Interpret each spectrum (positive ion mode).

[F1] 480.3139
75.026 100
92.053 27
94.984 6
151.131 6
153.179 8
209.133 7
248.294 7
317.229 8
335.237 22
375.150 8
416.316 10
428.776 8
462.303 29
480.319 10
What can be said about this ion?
[M+H]+ of C27H45NO4S; a weak lead is CSCCNC(=O)CCC(C)C1CCC2C3C(=O)CC4CC(O)CCC4(C)C3CC(O)C12C or something close to it. Likely class: Steroids and steroid derivatives. Retention time: 4.6 min.
Structure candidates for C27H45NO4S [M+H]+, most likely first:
- CSCCNC(=O)CCC(C)C1CCC2C3C(=O)CC4CC(O)CCC4(C)C3CC(O)C12C 0.32
- none of these 0.68

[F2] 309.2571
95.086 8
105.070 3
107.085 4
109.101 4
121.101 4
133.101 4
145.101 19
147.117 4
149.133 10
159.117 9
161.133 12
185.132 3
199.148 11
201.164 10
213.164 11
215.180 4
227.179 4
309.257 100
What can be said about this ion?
Composition C23H33+; not identified further. A better scan would help confirm this. Retention time: 5.2 min.

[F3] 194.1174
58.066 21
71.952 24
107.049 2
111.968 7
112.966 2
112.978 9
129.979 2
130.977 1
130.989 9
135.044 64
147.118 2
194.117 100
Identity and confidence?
Likely formula C11H16NO2 ([M]+, ion C11H16NO2+). Retention time: 4.1 min.
Structure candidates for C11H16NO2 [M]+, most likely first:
- (4-carboxyphenyl)methyl-trimethylazanium, C[N+](C)(C)Cc1ccc(C(=O)O)cc1 0.48
- (3-carboxyphenyl)methyl-trimethylazanium, C[N+](C)(C)Cc1cccc(C(=O)O)c1 0.03
- none of these 0.49

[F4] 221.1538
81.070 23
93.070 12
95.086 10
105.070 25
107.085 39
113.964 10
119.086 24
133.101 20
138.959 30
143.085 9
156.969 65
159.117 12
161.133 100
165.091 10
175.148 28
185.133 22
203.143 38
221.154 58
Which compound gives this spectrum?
Likely formula C14H20O2 ([M+H]+, ion C14H21O2+). Retention time: 5.0 min.
Structure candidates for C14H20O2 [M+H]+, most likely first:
- C=C1CCCC2(C)CC3OC(=O)CC3CC12 0.10
- none of these 0.90

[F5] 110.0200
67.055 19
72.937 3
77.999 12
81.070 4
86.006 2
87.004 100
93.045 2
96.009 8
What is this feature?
Probably not a sample metabolite as such: magnesium adduct ion, MgC2H4N3O+. A better scan would help confirm this. Retention time: 4.9 min.

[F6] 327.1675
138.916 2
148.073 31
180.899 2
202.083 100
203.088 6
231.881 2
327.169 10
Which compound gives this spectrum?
Ion formula probably C17H24N2NaO3+. Retention time: 3.6 min.

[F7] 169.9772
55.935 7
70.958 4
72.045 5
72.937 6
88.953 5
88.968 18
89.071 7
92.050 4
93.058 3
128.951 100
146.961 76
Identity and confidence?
Likely inorganic or metal-containing ion. Retention time: 3.7 min.

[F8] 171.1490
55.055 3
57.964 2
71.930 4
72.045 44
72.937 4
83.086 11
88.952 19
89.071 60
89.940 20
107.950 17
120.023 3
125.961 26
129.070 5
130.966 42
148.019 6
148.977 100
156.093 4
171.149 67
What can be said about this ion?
Ion formula probably C9H19N2O+. Some main peaks are unassigned, so the spectrum may be mixed. Retention time: 4.0 min.

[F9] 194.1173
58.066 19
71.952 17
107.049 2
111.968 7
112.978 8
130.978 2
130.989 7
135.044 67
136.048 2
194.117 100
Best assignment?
Likely formula C11H16NO2 ([M]+, ion C11H16NO2+). Retention time: 3.7 min.
Structure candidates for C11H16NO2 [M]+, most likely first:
- (4-carboxyphenyl)methyl-trimethylazanium, C[N+](C)(C)Cc1ccc(C(=O)O)cc1 0.48
- (3-carboxyphenyl)methyl-trimethylazanium, C[N+](C)(C)Cc1cccc(C(=O)O)c1 0.03
- none of these 0.49

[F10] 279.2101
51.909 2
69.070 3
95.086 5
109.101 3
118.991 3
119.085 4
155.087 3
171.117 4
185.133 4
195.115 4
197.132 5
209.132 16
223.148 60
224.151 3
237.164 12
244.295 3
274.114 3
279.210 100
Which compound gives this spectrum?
Ion formula probably C21H27+. A better scan would help confirm this. Retention time: 3.6 min.

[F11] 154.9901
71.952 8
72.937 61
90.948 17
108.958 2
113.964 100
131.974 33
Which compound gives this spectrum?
Likely inorganic or metal-containing ion. Retention time: 3.7 min.

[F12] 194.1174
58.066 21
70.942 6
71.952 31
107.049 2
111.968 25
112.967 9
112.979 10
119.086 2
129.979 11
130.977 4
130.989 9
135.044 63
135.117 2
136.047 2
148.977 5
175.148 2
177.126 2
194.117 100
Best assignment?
Likely formula C11H16NO2 ([M]+, ion C11H16NO2+). Retention time: 5.0 min.

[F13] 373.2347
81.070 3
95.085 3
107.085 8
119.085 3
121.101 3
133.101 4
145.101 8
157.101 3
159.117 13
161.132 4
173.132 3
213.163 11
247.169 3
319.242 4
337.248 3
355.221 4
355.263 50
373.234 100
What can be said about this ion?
Ion formula probably C21H34NaO4+. Retention time: 4.1 min.

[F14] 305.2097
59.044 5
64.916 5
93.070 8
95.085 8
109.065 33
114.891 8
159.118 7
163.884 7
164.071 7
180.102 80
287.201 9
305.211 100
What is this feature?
Ion formula probably C19H29O3+. A better scan would help confirm this. Retention time: 3.9 min.

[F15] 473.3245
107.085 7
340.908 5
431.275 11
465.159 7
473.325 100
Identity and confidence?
Composition C29H45O5+; not identified further. A better scan would help confirm this. Retention time: 4.6 min.

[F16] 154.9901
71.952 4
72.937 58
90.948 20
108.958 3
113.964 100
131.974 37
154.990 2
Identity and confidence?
Likely inorganic or metal-containing ion. Retention time: 5.0 min.

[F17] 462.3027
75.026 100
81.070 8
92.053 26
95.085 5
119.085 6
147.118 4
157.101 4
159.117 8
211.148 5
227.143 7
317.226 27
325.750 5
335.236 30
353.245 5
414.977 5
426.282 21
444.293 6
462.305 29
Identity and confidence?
Tentatively CSCCNC(=O)CCC(C)C1CCC2C3C(=O)CC4CC(O)CCC4(C)C3CC(O)C12C (C27H45NO4S, [M+H-H2O]+). Retention time: 4.6 min.
Structure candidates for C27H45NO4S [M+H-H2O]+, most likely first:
- CSCCNC(=O)CCC(C)C1CCC2C3C(=O)CC4CC(O)CCC4(C)C3CC(O)C12C 0.55
- none of these 0.45

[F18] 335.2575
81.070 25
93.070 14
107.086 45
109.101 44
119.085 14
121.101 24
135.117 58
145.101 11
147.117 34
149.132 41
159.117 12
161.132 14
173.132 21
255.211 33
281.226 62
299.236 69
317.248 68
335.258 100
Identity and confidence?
[M+H]+ of C21H34O3; a weak lead is 11-Keto-pregnanediol, CC(O)C1CCC2C3CCC4CC(O)CCC4(C)C3C(=O)CC12C or something close to it. Likely class: Steroids and steroid derivatives. Retention time: 5.2 min.
Structure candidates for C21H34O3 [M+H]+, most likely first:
- 11-Keto-pregnanediol, CC(O)C1CCC2C3CCC4CC(O)CCC4(C)C3C(=O)CC12C 0.11
- none of these 0.89

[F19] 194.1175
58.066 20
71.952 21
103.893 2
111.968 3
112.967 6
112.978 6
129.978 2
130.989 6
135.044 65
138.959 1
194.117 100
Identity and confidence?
Likely formula C11H16NO2 ([M]+, ion C11H16NO2+). Retention time: 3.4 min.
Structure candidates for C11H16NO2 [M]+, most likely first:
- (4-carboxyphenyl)methyl-trimethylazanium, C[N+](C)(C)Cc1ccc(C(=O)O)cc1 0.48
- (3-carboxyphenyl)methyl-trimethylazanium, C[N+](C)(C)Cc1cccc(C(=O)O)c1 0.03
- none of these 0.49

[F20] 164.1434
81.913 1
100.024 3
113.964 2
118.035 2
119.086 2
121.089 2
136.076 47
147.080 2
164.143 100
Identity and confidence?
Composition C11H18N+; not identified further. A better scan would help confirm this. Retention time: 3.5 min.

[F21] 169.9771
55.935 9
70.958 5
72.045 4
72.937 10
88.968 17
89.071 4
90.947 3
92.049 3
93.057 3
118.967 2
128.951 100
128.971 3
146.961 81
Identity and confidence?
Likely inorganic or metal-containing ion. Retention time: 4.7 min.

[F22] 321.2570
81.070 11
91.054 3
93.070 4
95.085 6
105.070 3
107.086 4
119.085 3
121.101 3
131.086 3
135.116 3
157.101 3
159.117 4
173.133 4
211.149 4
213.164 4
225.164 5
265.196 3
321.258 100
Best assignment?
Ion formula probably C24H33+. Retention time: 5.3 min.
Structure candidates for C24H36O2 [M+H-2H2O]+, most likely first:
- CC12CCC(O)CC1=CC(O)C1C2CCC2(C)C(C3=CCCC3)CCC12 0.30
- CC#CC(C)(O)C1CCC2C3CC=C4CC(O)CCC4(C)C3CCC21C 0.07
- CC12CCC(C3=CCCC3)CC1=CC(O)C1C2CCC2(C)C(O)CCC12 0.07
- C=CCC1(O)CC2C3CC=C4CC(O)CCC4(C)C3CCC2(C)C1=CC 0.04
- none of these 0.52

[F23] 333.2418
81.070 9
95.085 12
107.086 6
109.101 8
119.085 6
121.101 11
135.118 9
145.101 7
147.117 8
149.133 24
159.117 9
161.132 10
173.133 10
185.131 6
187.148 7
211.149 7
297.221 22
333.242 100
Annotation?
Ion formula probably C21H33O3+. Retention time: 4.4 min.
Structure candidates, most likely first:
- 5beta-dihydrodeoxycorticosterone, CC12CCC(=O)CC1CCC1C2CCC2(C)C(C(=O)CO)CCC12 as [M+H]+ 0.10
- Alfaxalone, CC(=O)C1CCC2C3CCC4CC(O)CCC4(C)C3C(=O)CC12C as [M+H]+ 0.07
- Beta-Cortol, CC12CCC(O)CC1CCC1C2C(O)CC2(C)C1CCC2(O)C(O)CO as [M+H-2H2O]+ 0.04
- none of these 0.79

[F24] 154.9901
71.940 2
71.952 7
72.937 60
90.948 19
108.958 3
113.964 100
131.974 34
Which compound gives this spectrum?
Likely inorganic or metal-containing ion. Retention time: 4.3 min.

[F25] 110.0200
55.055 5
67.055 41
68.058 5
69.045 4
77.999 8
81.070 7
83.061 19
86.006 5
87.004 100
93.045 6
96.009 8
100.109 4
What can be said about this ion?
Probably not a sample metabolite as such: magnesium adduct ion, MgC2H4N3O+. A better scan would help confirm this. Retention time: 3.5 min.

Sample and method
Organism: Rattus norvegicus
Instrument: Q Exactive
Setting: site MI
Method: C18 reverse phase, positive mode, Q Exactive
Material: cecum
Extract: 50% MeOH
Data set: CMI - SEED - Cecum Metabolomics
Keywords: rat, cecum, SEED, CMI
